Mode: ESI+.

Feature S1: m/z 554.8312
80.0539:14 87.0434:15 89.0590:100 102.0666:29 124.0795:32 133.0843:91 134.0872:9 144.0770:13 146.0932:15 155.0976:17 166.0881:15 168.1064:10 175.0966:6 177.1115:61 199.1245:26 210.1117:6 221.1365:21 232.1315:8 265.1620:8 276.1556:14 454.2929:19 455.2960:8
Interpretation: Fragments with one fitting formula: 89.0590 C4H9O2+, 87.0434 C4H7O2+. No confident formula. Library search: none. Retention time: 4.2 min.

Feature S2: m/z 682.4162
80.0532:16 89.0592:88[C4H9O2+] 111.0742:13 117.0863:11 124.0798:22 131.0706:13[C6H11O3+] 133.0844:100 134.0893:9 146.0934:17 166.0918:14 177.1122:74 188.0970:10 199.1230:33 210.1209:23 221.1385:78[C10H21O5+] 243.1488:18 254.1576:9 264.1023:14[C17H14NO2+] 265.1623:10 284.1797:9 371.2300:9 679.2852:13
Interpretation: Ion formula probably C36H60NO11+. This scan alone may not settle the call. Confidence 0.74. Retention time: 4.2 min.
Possible structures for C36H56O11 [M+NH4]+ (probability): Medicagenic acid 3-O-beta-D-glucoside, CC1(C)CCC2(C(=O)O)CCC3(C)C(=CCC4C5(C)CC(O)C(OC6OC(CO)C(O)C(O)C6O)C(C)(C(=O)O)C5CCC43C)C2C1 0.08 | CC1(CO)CCC2(C(=O)OC3OC(CO)C(O)C(O)C3O)CCC3(C)C(=CCC4C5(C)CCC(O)C(C)(C(=O)O)C5CCC43C)C2C1 0.04 | CC1(C)CCC2(C(=O)OC3OC(CO)C(O)C(O)C3O)C(O)CC3(C)C(=CCC4C5(C)CCC(O)C(C)(C(=O)O)C5CCC43C)C2C1 0.03 | not listed 0.85

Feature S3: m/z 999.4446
101.1075:5[C5H13N2+] 123.0794:12[C8H11O+] 133.1004:6[C10H13+] 135.0790:5[C7H9N3+•] 147.1157:7[C11H15+] 151.0743:28[C9H11O2+] 161.0953:8[C11H13O+] 163.1100:12[C9H13N3+•] 173.0934:8[C10H11N3+•] 179.1062:7[C11H15O2+] 191.1060:10[C12H15O2+] 299.0648:7[C15H11N2O5+] 315.1920:5[C15H27N2O5+] 399.1659:20 791.3867:39 792.3919:15 793.3909:4 823.4142:21 824.4166:12 967.4174:17[C48H63N4O17+] 968.4160:8 999.4438:100[precursor]
Interpretation: Tentatively COC1C=COC2(C)Oc3c(C)c(O)c4c(O)c(c(C=NN5CCN(C)CC5)c(OC5OC(C(=O)O)C(O)C(O)C5O)c4c3C2=O)NC(=O)C(C)=CC=CC(C)C(O)C(C)C(O)C(C)C(OC(C)=O)C1C or a related isomer (C49H66N4O18, [M+H]+). Class: Naphthofurans. Confidence 0.52. Retention time: 4.1 min.
Possible structures for C49H66N4O18 [M+H]+ (probability): COC1C=COC2(C)Oc3c(C)c(O)c4c(OC5OC(C(=O)O)C(O)C(O)C5O)c(c(C=NN5CCN(C)CC5)c(O)c4c3C2=O)NC(=O)C(C)=CC=CC(C)C(O)C(C)C(O)C(C)C(OC(C)=O)C1C 0.10 | COC1C=COC2(C)Oc3c(C)c(OC4OC(C(=O)O)C(O)C(O)C4O)c4c(O)c(c(C=NN5CCN(C)CC5)c(O)c4c3C2=O)NC(=O)C(C)=CC=CC(C)C(O)C(C)C(O)C(C)C(OC(C)=O)C1C 0.04 | COC1C=COC2(C)Oc3c(C)c(O)c4c(O)c(c(C=NN5CCN(C)CC5)c(OC5OC(C(=O)O)C(O)C(O)C5O)c4c3C2=O)NC(=O)C(C)=CC=CC(C)C(O)C(C)C(O)C(C)C(OC(C)=O)C1C 0.03 | COC1C=COC2(C)Oc3c(C)c(O)c4c(O)c(c(C=NN5CCN(C)CC5)c(O)c4c3C2=O)NC(=O)C(C)=CC=CC(C)C(O)C(C)C(OC2OC(C(=O)O)C(O)C(O)C2O)C(C)C(OC(C)=O)C1C (in silico) 0.03 | not listed 0.80

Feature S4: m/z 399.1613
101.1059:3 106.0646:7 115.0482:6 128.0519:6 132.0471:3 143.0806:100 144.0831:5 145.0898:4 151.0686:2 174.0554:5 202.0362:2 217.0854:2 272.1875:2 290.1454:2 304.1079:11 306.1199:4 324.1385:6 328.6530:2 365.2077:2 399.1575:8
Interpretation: Fragments with one fitting formula: 143.0806 C6H11N2O2+, 106.0646 C7H8N+. No confident formula. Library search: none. Retention time: 4.2 min.

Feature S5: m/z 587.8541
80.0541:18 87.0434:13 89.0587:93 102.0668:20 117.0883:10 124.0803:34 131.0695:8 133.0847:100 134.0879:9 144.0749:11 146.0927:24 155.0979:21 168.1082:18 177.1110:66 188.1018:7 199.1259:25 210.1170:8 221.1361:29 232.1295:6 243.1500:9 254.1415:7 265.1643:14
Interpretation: Fragments with one fitting formula: 89.0587 C4H9O2+, 87.0434 C4H7O2+. No confident formula. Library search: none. Retention time: 4.2 min.

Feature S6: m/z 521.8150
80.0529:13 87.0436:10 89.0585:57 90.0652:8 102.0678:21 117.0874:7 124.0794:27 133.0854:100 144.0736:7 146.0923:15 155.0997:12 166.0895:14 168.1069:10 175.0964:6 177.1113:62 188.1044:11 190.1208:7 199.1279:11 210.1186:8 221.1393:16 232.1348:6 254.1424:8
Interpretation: Fragments with one fitting formula: 89.0585 C4H9O2+, 87.0436 C4H7O2+. No confident formula. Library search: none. Retention time: 4.1 min.

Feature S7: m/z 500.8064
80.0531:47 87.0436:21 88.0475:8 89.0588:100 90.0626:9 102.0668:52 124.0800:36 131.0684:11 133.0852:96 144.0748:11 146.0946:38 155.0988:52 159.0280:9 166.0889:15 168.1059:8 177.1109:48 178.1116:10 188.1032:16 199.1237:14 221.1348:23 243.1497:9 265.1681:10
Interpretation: Fragments with one fitting formula: 89.0588 C4H9O2+, 87.0436 C4H7O2+. No confident formula. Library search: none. Retention time: 4.1 min.

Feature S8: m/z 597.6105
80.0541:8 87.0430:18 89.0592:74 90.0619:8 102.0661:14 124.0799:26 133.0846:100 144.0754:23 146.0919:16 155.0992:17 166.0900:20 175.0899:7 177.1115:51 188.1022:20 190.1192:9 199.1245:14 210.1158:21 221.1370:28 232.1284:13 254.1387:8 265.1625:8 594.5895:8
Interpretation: Fragments with one fitting formula: 89.0592 C4H9O2+, 87.0430 C4H7O2+. No confident formula. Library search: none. Retention time: 4.2 min.

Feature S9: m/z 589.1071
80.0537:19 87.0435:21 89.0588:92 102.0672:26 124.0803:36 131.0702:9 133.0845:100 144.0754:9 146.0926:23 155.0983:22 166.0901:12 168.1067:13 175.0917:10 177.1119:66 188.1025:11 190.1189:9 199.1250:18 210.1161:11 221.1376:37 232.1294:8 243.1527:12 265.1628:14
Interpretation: Fragments with one fitting formula: 131.0702 C6H11O3+, 89.0588 C4H9O2+, 87.0435 C4H7O2+. No confident formula. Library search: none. Retention time: 4.2 min.

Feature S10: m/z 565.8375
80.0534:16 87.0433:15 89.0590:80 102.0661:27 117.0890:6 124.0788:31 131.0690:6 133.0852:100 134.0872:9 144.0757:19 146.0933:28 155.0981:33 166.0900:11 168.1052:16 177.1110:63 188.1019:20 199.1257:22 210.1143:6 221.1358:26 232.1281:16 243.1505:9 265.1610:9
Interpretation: Fragments with one fitting formula: 144.0757 C5H10N3O2+, 89.0590 C4H9O2+, 87.0433 C4H7O2+. No confident formula. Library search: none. Retention time: 4.2 min.

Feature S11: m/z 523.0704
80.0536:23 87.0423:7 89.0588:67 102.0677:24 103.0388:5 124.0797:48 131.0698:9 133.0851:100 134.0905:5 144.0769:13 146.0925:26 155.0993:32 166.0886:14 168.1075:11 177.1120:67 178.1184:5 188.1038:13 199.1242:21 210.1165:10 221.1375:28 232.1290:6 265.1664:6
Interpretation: Fragments with one fitting formula: 103.0388 C4H7O3+, 89.0588 C4H9O2+. No confident formula. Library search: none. Retention time: 4.2 min.

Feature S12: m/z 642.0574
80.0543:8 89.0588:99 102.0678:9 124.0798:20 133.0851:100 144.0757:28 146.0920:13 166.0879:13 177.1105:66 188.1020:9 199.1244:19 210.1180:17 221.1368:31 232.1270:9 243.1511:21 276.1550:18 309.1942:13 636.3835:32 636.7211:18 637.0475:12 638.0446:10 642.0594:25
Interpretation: Fragments with one fitting formula: 144.0757 C5H10N3O2+, 89.0588 C4H9O2+. No confident formula. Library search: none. Retention time: 4.1 min.

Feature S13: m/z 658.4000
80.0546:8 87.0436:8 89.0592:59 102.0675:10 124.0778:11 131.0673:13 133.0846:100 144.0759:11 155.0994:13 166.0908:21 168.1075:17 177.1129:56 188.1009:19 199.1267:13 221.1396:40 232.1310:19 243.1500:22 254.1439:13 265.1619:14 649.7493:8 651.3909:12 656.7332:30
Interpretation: Fragments with one fitting formula: 144.0759 C5H10N3O2+, 89.0592 C4H9O2+, 87.0436 C4H7O2+. No confident formula. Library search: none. Retention time: 4.1 min.

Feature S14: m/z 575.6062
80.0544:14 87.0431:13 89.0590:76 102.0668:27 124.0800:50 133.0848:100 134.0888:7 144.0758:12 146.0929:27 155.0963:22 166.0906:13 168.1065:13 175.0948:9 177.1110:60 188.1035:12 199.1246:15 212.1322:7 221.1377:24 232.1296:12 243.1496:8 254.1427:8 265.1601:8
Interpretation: Fragments with one fitting formula: 144.0758 C5H10N3O2+, 89.0590 C4H9O2+, 87.0431 C4H7O2+. No confident formula. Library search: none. Retention time: 4.2 min.

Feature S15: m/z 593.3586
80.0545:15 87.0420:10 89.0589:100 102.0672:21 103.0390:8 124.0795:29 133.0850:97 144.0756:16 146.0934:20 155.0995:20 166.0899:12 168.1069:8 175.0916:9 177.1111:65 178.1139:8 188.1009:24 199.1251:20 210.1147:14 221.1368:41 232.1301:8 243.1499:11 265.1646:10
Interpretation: Fragments with one fitting formula: 144.0756 C5H10N3O2+, 103.0390 C4H7O3+, 89.0589 C4H9O2+. No confident formula. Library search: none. Retention time: 4.2 min.

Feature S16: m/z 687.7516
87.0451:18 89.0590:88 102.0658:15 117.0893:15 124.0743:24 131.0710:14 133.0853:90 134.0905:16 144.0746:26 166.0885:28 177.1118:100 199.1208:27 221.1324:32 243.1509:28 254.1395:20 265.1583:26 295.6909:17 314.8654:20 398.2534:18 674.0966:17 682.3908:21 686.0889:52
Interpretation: Fragments with one fitting formula: 131.0710 C6H11O3+, 102.0658 C3H8N3O+, 89.0590 C4H9O2+. No confident formula. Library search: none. Retention time: 4.1 min.

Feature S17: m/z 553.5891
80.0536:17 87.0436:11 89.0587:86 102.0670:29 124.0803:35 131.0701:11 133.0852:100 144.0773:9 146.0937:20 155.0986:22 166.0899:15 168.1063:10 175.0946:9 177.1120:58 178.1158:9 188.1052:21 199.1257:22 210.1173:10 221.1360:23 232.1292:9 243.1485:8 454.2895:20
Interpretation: Fragments with one fitting formula: 89.0587 C4H9O2+, 87.0436 C4H7O2+. No confident formula. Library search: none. Retention time: 4.2 min.

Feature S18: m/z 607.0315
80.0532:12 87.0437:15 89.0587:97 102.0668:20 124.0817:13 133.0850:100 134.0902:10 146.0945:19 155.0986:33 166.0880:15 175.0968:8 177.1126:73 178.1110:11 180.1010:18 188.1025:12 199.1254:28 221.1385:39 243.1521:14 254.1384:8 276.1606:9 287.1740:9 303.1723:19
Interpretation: Fragments with one fitting formula: 89.0587 C4H9O2+, 87.0437 C4H7O2+. No confident formula. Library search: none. Retention time: 4.1 min.

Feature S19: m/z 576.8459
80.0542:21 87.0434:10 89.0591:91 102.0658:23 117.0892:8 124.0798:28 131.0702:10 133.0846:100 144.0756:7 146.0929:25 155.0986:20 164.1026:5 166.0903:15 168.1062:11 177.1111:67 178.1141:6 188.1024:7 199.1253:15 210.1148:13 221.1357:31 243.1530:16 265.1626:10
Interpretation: Fragments with one fitting formula: 144.0756 C5H10N3O2+, 89.0591 C4H9O2+, 87.0434 C4H7O2+. No confident formula. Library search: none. Retention time: 4.2 min.

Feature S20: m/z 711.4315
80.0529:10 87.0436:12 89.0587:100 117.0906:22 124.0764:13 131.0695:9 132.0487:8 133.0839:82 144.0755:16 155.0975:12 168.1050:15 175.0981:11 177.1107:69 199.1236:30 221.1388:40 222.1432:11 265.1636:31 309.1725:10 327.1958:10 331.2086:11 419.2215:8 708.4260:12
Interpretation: Fragments with one fitting formula: 144.0755 C5H10N3O2+, 124.0764 C7H10NO+, 89.0587 C4H9O2+, 87.0436 C4H7O2+. No confident formula. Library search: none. Retention time: 4.2 min.

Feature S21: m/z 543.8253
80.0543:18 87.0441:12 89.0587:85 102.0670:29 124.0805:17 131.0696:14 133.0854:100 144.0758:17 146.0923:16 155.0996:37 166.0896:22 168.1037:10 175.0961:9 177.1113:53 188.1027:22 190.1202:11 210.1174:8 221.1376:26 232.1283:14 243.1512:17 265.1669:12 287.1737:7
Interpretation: Fragments with one fitting formula: 144.0758 C5H10N3O2+, 89.0587 C4H9O2+, 87.0441 C4H7O2+. No confident formula. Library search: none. Retention time: 4.2 min.

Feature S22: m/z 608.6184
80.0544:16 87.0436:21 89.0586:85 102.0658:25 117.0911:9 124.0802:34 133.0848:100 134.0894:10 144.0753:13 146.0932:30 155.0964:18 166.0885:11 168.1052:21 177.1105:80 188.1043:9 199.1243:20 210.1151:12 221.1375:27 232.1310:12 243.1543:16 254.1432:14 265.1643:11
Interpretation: Fragments with one fitting formula: 117.0911 C6H13O2+, 89.0586 C4H9O2+, 87.0436 C4H7O2+. No confident formula. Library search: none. Retention time: 4.3 min.

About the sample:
Species: Homo sapiens
Acquired on: maXis impact HD
Sample: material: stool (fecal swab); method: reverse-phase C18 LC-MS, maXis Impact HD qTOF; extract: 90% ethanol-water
Study: American Gut Phase 1 - Metabolomics
Accession: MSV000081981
